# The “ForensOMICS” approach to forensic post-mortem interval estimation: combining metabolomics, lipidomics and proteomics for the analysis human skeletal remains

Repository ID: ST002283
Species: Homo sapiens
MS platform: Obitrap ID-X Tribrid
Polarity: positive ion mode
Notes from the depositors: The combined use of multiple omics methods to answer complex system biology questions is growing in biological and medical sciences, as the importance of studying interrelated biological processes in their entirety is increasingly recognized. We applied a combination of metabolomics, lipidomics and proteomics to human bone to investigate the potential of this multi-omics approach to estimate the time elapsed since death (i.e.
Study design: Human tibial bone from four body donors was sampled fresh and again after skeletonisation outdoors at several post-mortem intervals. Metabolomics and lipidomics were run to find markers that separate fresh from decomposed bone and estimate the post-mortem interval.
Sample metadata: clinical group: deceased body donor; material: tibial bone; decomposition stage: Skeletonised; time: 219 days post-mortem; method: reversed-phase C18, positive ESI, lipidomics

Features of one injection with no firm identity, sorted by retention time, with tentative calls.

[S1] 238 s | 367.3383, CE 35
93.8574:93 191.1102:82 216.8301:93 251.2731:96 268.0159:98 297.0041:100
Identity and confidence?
Tentative composition C27H43+. A better scan would help confirm this. Much of the strong signal is not assigned to this ion.

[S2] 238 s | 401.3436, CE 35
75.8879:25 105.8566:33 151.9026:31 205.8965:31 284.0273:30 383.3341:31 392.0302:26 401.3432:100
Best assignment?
Tentative composition C27H45O2+. A better scan would help confirm this. Much of the strong signal is not assigned to this ion.

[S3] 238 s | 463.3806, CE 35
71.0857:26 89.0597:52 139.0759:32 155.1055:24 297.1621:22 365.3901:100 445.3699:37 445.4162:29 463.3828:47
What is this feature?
Tentative composition C29H51O4+. A better scan would help confirm this.

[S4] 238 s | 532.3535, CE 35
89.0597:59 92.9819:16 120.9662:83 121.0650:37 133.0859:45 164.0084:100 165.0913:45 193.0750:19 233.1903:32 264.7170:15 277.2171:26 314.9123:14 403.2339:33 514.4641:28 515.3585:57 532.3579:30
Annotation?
By mass alone: 165.0913 C10H13O2+, 121.0650 C8H9O+, 89.0597 C4H9O2+. The spectrum may be mixed.

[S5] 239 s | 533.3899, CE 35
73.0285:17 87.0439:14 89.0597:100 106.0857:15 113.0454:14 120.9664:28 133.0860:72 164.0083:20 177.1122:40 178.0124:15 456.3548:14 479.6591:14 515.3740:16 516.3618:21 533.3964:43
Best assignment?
By mass alone: 89.0597 C4H9O2+, 87.0439 C4H7O2+, 73.0285 C3H5O2+. The spectrum may be mixed.

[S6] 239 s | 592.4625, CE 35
81.0700:4[C6H9+] 83.0855:8[C6H11+] 85.1013:6[C6H13+] 87.0442:11[C4H7O2+] 89.0598:40 95.0856:13[C7H11+] 97.1015:7[C7H13+] 105.9962:5[C2H4NO2S+] 109.1014:9[C8H13+] 115.9469:4 124.0065:29[C2H6NO3S+] 124.0806:5 133.0861:24 135.1168:4[C10H15+] 177.1124:9 221.1388:6 252.2694:19[C17H34N+] 258.2437:12[C15H32NO2+] 271.8689:4 334.2419:100[C17H36NO3S+] 352.2527:60[C17H38NO4S+] 476.4850:7 494.4948:45[C32H64NO2+ (H2O4S lost)] 539.4479:4 552.0680:4 557.4592:11 574.4513:85[C32H64NO5S+ (H2O lost)] 592.4625:38[precursor]
Best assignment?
Tentatively CC(C)CCCCCCCCCCCC(O)C(CS(=O)(=O)O)NC(=O)C(O)CCCCCCCCCCC(C)C or a related isomer (C32H65NO6S, [M+H]+). Class: Fatty Acyls. Estimated probability 0.51. The spectrum may be mixed.
Chance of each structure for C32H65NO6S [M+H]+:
  CC(C)CCCCCCCCCCCC(O)C(CS(=O)(=O)O)NC(=O)C(O)CCCCCCCCCCC(C)C: 0.21
  CCCCCCCCCCCCCCC(O)C(CS(=O)(=O)O)NC(=O)C(O)CCCCCCCCCCCCC: 0.03
  not listed: 0.76

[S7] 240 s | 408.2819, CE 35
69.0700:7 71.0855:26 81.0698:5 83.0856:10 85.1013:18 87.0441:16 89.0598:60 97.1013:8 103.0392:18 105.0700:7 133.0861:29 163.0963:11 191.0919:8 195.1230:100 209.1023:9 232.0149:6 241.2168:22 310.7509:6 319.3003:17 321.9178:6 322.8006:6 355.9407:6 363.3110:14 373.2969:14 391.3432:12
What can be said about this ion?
By mass alone: 105.0700 C8H9+, 103.0392 C4H7O3+, 97.1013 C7H13+, 89.0598 C4H9O2+, 87.0441 C4H7O2+, 85.1013 C6H13+, 83.0856 C6H11+, 81.0698 C6H9+, 71.0855 C5H11+, 69.0700 C5H9+. The spectrum may be mixed.

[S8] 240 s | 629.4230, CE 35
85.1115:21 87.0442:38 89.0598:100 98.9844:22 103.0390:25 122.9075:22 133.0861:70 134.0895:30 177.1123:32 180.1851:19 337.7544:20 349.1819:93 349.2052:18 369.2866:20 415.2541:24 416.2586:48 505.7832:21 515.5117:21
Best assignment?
By mass alone: 103.0390 C4H7O3+, 89.0598 C4H9O2+, 87.0442 C4H7O2+.

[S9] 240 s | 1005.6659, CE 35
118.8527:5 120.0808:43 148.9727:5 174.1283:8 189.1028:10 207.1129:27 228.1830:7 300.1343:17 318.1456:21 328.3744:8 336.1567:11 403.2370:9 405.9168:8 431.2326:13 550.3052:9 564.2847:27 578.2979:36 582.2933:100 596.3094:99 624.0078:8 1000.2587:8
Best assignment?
By mass alone: 174.1283 C12H16N+, 120.0808 C8H10N+.

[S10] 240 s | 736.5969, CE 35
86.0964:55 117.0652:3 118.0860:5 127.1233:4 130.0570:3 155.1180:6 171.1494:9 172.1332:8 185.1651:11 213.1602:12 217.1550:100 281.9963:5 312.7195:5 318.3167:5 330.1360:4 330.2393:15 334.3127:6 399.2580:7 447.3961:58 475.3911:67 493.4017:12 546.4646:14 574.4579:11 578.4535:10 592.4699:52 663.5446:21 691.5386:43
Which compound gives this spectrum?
Precursor loses C2H7N to 691.5386. By mass alone: 172.1332 C9H18NO2+, 171.1494 C9H19N2O+, 155.1180 C8H15N2O+, 86.0964 C5H12N+.

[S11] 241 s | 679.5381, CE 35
86.0965:100[C5H12N+] 110.0965:4 132.1022:4 155.1181:5[C8H15N2O+] 185.1653:8[C10H21N2O+] 186.1494:4[C10H20NO2+] 199.1807:7[C11H23N2O+] 213.1604:6[C11H21N2O2+] 227.1760:7[C12H23N2O2+] 231.1708:61[C11H23N2O3+] 292.3002:4 308.2957:4[C20H38NO+] 336.2902:7[C21H38NO2+] 344.2559:4 421.3806:34[C26H49N2O2+] 449.3759:44[C27H49N2O3+] 466.4026:6 467.3861:11[C27H51N2O4+] 566.4554:10 580.4703:9 651.5431:6[C37H71N4O5+ (CO lost)]
What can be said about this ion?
Tentative composition C38H71N4O6+. Estimated probability 0.80.

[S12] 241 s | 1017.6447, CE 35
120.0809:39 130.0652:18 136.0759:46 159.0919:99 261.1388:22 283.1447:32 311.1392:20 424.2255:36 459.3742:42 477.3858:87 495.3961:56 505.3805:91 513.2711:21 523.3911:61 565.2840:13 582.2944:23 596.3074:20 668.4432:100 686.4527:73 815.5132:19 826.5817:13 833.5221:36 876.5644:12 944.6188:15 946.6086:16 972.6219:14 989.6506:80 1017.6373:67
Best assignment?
Precursor loses CO to 989.6506, CH3NO to 972.6219. By mass alone: 159.0919 C10H11N2+, 136.0759 C8H10NO+, 130.0652 C9H8N+, 120.0809 C8H10N+.

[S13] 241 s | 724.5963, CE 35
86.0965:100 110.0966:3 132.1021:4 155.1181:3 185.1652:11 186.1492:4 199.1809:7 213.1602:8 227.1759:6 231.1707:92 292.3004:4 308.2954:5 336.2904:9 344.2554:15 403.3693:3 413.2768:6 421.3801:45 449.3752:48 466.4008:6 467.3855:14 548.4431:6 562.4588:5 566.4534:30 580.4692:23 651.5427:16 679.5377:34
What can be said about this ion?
Precursor loses C2H7N to 679.5377. By mass alone: 86.0965 C5H12N+.

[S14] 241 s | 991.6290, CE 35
120.0808:22[C8H10N+] 130.0653:15[C9H8N+] 136.0759:49[C8H10NO+] 159.0919:100[C10H11N2+] 187.0871:14[C11H11N2O+] 203.1399:12[C9H19N2O3+] 283.1448:26[C17H19N2O2+] 310.3113:12[C20H40NO+] 311.1400:24[C18H19N2O3+] 424.2259:13 433.3590:49[C30H45N2+] 451.3699:69[C30H47N2O+] 469.3808:54[C30H49N2O2+] 479.3648:81[C31H47N2O2+] 497.3750:52[C31H49N2O3+] 513.2727:27 540.4167:13 565.2825:14[C34H37N4O4+] 596.4235:11 642.4280:74[C40H56N3O4+] 660.4390:45[C40H58N3O5+] 789.4971:27[C49H65N4O5+] 800.5726:12[C53H74N3O3+ (C5H9N3O5 lost)] 807.5053:34 902.5824:9 920.5914:20[C55H78N5O7+ (C3H5NO lost)] 963.6335:74[C57H83N6O7+ (CO lost)] 991.6294:43[precursor]
Identity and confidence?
Tentative composition C58H83N6O8+. Estimated probability 0.50.

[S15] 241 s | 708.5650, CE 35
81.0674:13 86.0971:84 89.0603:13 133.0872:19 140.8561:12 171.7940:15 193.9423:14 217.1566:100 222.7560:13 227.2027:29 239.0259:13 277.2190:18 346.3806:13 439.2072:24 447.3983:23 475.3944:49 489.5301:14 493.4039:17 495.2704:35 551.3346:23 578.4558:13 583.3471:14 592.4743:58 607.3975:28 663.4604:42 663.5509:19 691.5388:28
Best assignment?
Precursor loses NH3 to 691.5388. By mass alone: 89.0603 C4H9O2+, 86.0971 C5H12N+.

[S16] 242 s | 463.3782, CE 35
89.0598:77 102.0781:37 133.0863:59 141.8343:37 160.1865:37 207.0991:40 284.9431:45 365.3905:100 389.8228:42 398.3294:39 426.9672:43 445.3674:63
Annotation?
Tentative composition C29H51O4+. A better scan would help confirm this.

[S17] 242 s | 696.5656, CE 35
86.0966:100[C5H12N+] 87.1000:13 132.1022:6[C6H14NO2+] 185.1652:11[C10H21N2O+] 186.1685:3 199.1810:4 213.1602:10[C11H21N2O2+] 214.1637:4 227.1759:5[C12H23N2O2+] 231.1708:71[C11H23N2O3+] 232.1741:27 336.2902:4 344.2556:7[C17H34N3O4+] 345.2588:5[C26H33+] 421.3803:17[C26H49N2O2+] 422.3837:35 449.3752:17[C27H49N2O3+] 450.3783:40 467.4073:3 468.3888:16 521.4520:4[C28H61N2O6+ (C10H13N3 lost)] 549.4451:6 563.4642:3 566.4547:7 567.4565:34 581.4723:15 652.5458:18 680.5403:28
What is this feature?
Tentative composition C38H74N5O6+. Estimated probability 0.70.

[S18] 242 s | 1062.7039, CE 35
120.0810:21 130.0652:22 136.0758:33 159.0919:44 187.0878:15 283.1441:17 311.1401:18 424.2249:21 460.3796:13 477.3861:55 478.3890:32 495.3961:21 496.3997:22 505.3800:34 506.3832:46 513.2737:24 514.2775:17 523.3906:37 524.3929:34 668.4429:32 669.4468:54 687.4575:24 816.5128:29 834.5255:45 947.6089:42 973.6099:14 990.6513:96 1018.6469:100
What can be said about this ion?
By mass alone: 159.0919 C10H11N2+, 136.0758 C8H10NO+, 130.0652 C9H8N+, 120.0810 C8H10N+.

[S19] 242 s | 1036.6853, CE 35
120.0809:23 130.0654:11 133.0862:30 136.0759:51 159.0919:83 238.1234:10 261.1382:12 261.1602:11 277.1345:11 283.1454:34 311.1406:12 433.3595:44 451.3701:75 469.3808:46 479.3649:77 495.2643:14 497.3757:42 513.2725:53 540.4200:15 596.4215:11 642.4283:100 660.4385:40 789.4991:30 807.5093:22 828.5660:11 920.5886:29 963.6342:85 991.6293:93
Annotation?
By mass alone: 159.0919 C10H11N2+, 136.0759 C8H10NO+, 130.0654 C9H8N+, 120.0809 C8H10N+.
